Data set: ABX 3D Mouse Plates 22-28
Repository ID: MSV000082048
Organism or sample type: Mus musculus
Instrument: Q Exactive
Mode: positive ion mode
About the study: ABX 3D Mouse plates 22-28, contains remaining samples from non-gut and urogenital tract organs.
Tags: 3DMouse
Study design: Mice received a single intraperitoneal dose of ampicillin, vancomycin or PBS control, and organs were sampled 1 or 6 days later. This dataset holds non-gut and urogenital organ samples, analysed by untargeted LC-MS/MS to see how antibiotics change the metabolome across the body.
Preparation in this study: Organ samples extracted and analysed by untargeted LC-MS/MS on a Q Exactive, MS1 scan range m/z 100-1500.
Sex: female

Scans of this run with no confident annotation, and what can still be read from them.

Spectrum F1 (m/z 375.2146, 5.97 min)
53.9085, 2
70.9578, 1
255.2323, 14 "C16H31O2+"
256.2365, 3
375.2141, 100 "C20H32NaO5+ precursor"
Call: C20H32NaO5+; most likely C20H32O5 as [M+Na]+. No structure assigned.
Ranked candidates for C20H32O5 [M+Na]+: 30% Prostaglandin E2, CCCCCC(O)C=CC1C(O)CC(=O)C1CC=CCCCC(=O)O; 7% PGI2, CCCCCC(O)C=CC1C(O)CC2OC(=CCCCC(=O)O)CC21; 5% PGD2 (LMFA03010004), CCCCCC(O)C=CC1C(=O)CC(O)C1CC=CCCCC(=O)O; 4% Prostaglandin H2, CCCCCC(O)C=CC1C2CC(OO2)C1CC=CCCCC(=O)O; 3% CCCCCC(O)C=CC1C(O)CC2OCC(=CCCCC(=O)O)C21; 51% something else

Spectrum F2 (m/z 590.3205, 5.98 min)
67.0547, 8 "C5H7+"
79.0544, 7 "C6H7+"
86.0966, 76 "C5H12N+"
93.0700, 7 "C7H9+"
104.1070, 8 "C5H14NO+"
146.9820, 100 "C2H5NaO4P+"
184.0733, 14
242.1439, 6
353.2292, 6
407.2563, 30
531.2474, 34 "C27H41NaO7P+ (loss of C3H9N)"
Call: Tentatively the lipid LPC 22:6 (C30H50NO7P, [M+Na]+).

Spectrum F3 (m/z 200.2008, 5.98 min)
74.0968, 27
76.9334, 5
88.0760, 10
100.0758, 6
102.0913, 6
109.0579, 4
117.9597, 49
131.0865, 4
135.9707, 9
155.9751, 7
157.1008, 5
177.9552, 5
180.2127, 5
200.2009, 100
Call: C12H26NO+; most likely C12H25NO as [M+H]+. No structure assigned.

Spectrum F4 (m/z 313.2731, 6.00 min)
55.0548, 5 "C4H7+"
57.0340, 24 "C3H5O+"
57.0704, 66 "C4H9+"
67.0549, 5 "C5H7+"
69.0703, 15 "C5H9+"
71.0495, 18 "C4H7O+"
71.0859, 52 "C5H11+"
81.0701, 21 "C6H9+"
83.0857, 25 "C6H11+"
85.1013, 31 "C6H13+"
95.0856, 29 "C7H11+"
97.1013, 6 "C7H13+"
99.0442, 30 "C5H7O2+"
103.0757, 4 "C5H11O2+"
109.1014, 14 "C8H13+"
123.1169, 4 "C9H15+"
173.0810, 61
174.9002, 3
248.9007, 4
257.2476, 7 "C16H33O2+ (loss of C3H4O)"
311.1743, 3
313.2735, 100 "C19H37O3+ precursor"
Call: Tentatively the lipid MG 16:0 (C19H38O4, [M+H-H2O]+).

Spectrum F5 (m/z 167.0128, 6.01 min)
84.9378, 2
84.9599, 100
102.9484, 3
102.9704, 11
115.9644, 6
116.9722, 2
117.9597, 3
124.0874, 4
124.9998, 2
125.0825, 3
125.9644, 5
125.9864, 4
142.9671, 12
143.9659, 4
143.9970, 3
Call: Likely inorganic or metal-containing ion.

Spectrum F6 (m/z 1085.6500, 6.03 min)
70.0656, 3
84.0808, 2
86.0966, 26 "C5H12N+"
104.1071, 100 "C5H14NO+"
110.0714, 3
129.1024, 3
146.9819, 8 "C2H5NaO4P+"
483.2500, 7
507.2481, 13
542.3224, 7
566.3213, 2
Call: Ion formula probably C54H100N2NaO14P2+.

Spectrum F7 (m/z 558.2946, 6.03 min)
86.0966, 22 "C5H12N+"
104.1071, 100 "C5H14NO+"
184.0733, 15
214.9057, 3
288.7557, 4
389.7010, 3
549.5296, 3
Call: Tentatively the lipid LPC 18:2 (C26H50NO7P, [M+K]+).

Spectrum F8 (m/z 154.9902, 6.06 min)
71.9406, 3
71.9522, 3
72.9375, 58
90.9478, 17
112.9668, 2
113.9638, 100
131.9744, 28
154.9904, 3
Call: Likely inorganic or metal-containing ion.

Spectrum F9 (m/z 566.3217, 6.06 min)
86.0966, 17 "C5H12N+"
104.1071, 100 "C5H14NO+"
105.1104, 2
146.9818, 15 "C2H5NaO4P+"
184.0738, 3
507.2487, 23 "C25H41NaO7P+ (loss of C3H9N)"
508.2524, 3
566.3251, 4 "C28H50NNaO7P+ precursor"
Call: Tentatively the lipid LPC 20:4 (C28H50NO7P, [M+Na]+).

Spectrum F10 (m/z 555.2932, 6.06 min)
57.0704, 17 "C4H9+"
67.0546, 4
69.0704, 3
71.0859, 16 "C5H11+"
81.0337, 3
81.0701, 9 "C6H9+"
83.0858, 9 "C6H11+"
85.1013, 11 "C6H13+"
95.0857, 14 "C7H11+"
97.1013, 5 "C7H13+"
98.9843, 26 "H4O4P+"
109.0287, 3
109.1015, 7 "C8H13+"
123.1167, 5 "C9H15+"
155.0105, 100 "C3H8O5P+"
239.2366, 6 "C16H31O+"
313.2735, 51 "C19H37O3+"
314.2767, 6
317.0639, 4
Call: Probably LPI 16:0, C25H49O12P, as [M+H-H2O]+.

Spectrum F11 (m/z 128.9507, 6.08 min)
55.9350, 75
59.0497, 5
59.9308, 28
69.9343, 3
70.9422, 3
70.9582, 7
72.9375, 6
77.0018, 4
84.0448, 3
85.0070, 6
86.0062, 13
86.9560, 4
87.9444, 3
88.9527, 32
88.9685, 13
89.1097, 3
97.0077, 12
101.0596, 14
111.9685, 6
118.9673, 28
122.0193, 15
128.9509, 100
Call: Likely inorganic or metal-containing ion.

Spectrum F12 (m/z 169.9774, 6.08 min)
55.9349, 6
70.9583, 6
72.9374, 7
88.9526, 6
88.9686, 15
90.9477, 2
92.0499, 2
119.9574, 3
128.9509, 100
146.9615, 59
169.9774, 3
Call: Likely inorganic or metal-containing ion.

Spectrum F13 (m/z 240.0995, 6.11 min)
57.0703, 2
71.0733, 2
71.0857, 1
81.0698, 1
86.0966, 56 "C5H12N+"
98.9843, 1
124.9999, 57 "C2H6O4P+"
181.0262, 43 "C5H10O5P+ (loss of C3H9N)"
240.0996, 100 "C8H19NO5P+ precursor"
Call: [M]+ of C8H19NO5P; a weak lead is C[N+](C)(C)CCOP(=O)(O)OCCC=O or something close to it.
Ranked candidates: 30% Glycero-3-phosphocholine, C[N+](C)(C)CCOP(=O)([O-])OCC(O)CO as [M+H-H2O]+; 21% C[N+](C)(C)CCOP(=O)(O)OCCC=O as [M]+; 6% C[N+](C)(C)CCOP(=O)([O-])OCC1CO1 as [M+H]+; 6% 2-oxopropyl 2-(trimethylazaniumyl)ethyl phosphate, CC(=O)COP(=O)([O-])OCC[N+](C)(C)C as [M]+; 37% something else

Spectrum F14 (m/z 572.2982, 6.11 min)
60.0448, 21 "C2H6NO+"
67.0546, 22 "C5H7+"
79.0545, 17 "C6H7+"
81.0701, 24 "C6H9+"
88.0394, 100 "C3H6NO2+"
91.0542, 21 "C7H7+"
93.0700, 27 "C7H9+"
95.0855, 15 "C7H11+"
98.9843, 40 "H4O4P+"
105.0702, 16 "C8H9+"
106.0500, 76 "C3H8NO3+"
109.1014, 10 "C8H13+"
117.0700, 10 "C9H9+"
119.0855, 16 "C9H11+"
121.1011, 11 "C9H13+"
131.0856, 25 "C10H11+"
133.1012, 18 "C10H13+"
145.1011, 16 "C11H13+"
155.0108, 13 "C3H8O5P+"
173.0212, 16 "C3H10O6P+"
184.0736, 17 "C5H15NO4P+"
387.2899, 44 "C25H39O3+"
Call: Tentatively the lipid LPS 22:5 (C28H46NO9P, [M+H]+).

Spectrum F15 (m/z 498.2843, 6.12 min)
57.0704, 9 "C4H9+"
60.0449, 5 "C2H6NO+"
71.0859, 7 "C5H11+"
81.0701, 3
83.0858, 4
85.1014, 5 "C6H13+"
86.0966, 12 "C5H12N+"
87.0999, 3
88.0395, 31 "C3H6NO2+"
95.0856, 5 "C7H11+"
98.9843, 6 "H4O4P+"
106.0500, 17 "C3H8NO3+"
125.0000, 6 "C2H6O4P+"
155.0106, 18 "C3H8O5P+"
173.0212, 3
184.0736, 100 "C5H15NO4P+"
185.0771, 30
186.0780, 7
313.2736, 46 "C19H37O3+"
314.2770, 6
326.2691, 4 "C19H36NO3+"
393.2408, 5 "C19H38O6P+"
Call: Tentatively the lipid LPS 16:0 (C22H44NO9P, [M+H]+).

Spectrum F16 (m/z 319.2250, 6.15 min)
60.9772, 5
81.0699, 7 "C6H9+"
93.0700, 8 "C7H9+"
95.0857, 24 "C7H11+"
121.1012, 8 "C9H13+"
130.8917, 7
147.1163, 8 "C11H15+"
319.2245, 100 "C18H32NaO3+ precursor"
Call: Ion formula probably C18H32NaO3+. A better scan would help confirm this.

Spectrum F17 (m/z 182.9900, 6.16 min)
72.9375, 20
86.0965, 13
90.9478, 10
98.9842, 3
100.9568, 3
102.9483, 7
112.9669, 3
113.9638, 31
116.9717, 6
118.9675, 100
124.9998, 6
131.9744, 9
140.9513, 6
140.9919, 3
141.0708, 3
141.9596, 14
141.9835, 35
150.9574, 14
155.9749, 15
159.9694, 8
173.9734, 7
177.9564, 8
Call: Likely inorganic or metal-containing ion.

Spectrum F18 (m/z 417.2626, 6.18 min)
66.0228, 1
67.0547, 3 "C5H7+"
81.0701, 6 "C6H9+"
95.0858, 4 "C7H11+"
98.9842, 6
109.1013, 3 "C8H13+"
123.1171, 1 "C9H15+"
151.1489, 2 "C11H19+"
155.0104, 18
183.0411, 3
184.0734, 2 "C9H12O4+•"
243.0531, 2
263.2379, 3 "C18H31O+"
417.2613, 100 "C23H38NaO5+ precursor"
Call: Ion formula probably C23H38NaO5+. A better scan would help confirm this.
Ranked candidates for C23H38O5 [M+Na]+: 15% Gemeprost, CCCCC(C)(C)C(O)C=CC1C(O)CC(=O)C1CCCCC=CC(=O)OC; 85% something else

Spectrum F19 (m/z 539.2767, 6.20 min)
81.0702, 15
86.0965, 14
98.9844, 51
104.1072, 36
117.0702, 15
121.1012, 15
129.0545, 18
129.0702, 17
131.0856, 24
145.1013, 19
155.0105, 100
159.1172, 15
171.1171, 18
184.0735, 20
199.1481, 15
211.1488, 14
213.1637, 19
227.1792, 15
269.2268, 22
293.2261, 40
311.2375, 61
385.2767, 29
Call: Fragments with one fitting formula: 171.1171 C13H15+, 159.1172 C12H15+, 145.1013 C11H13+, 131.0856 C10H11+, 129.0702 C10H9+, 129.0545 C6H9O3+, 121.1012 C9H13+, 117.0702 C9H9+, 104.1072 C5H14NO+, 86.0965 C5H12N+, 81.0702 C6H9+.

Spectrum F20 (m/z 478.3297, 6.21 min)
57.0704, 9 "C4H9+"
62.0604, 2
67.0545, 2
71.0732, 8
71.0859, 8 "C5H11+"
81.0702, 4 "C6H9+"
83.0856, 3
85.1013, 5 "C6H13+"
86.0966, 100 "C5H12N+"
87.0998, 2
95.0855, 5 "C7H11+"
97.1014, 2
109.1011, 4
124.9999, 26 "C2H6O4P+"
163.0157, 34 "C5H8O4P+"
181.0263, 6 "C5H10O5P+"
184.0734, 9 "C5H15NO4P+"
283.2628, 3
337.2737, 11 "C21H37O3+"
419.2566, 13 "C21H40O6P+ (loss of C3H9N)"
478.3294, 89 "C24H49NO6P+ precursor"
Call: Probably LPC 16:0, C24H50NO7P, as [M+H-H2O]+.

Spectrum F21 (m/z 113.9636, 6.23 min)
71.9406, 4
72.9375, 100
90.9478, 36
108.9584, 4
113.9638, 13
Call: Likely inorganic or metal-containing ion.

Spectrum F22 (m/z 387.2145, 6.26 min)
67.0548, 6 "C5H7+"
79.0548, 4 "C6H7+"
81.0700, 3 "C6H9+"
85.0286, 18 "C4H5O2+"
91.0543, 6 "C7H7+"
93.0698, 3 "C7H9+"
95.0855, 4 "C7H11+"
105.0699, 5 "C8H9+"
119.0849, 3 "C9H11+"
259.1308, 42 "C14H20NaO3+"
264.8788, 3
387.2138, 100 "C21H32NaO5+ precursor"
Call: C21H32NaO5+; most likely C21H32O5 as [M+Na]+. No structure assigned.
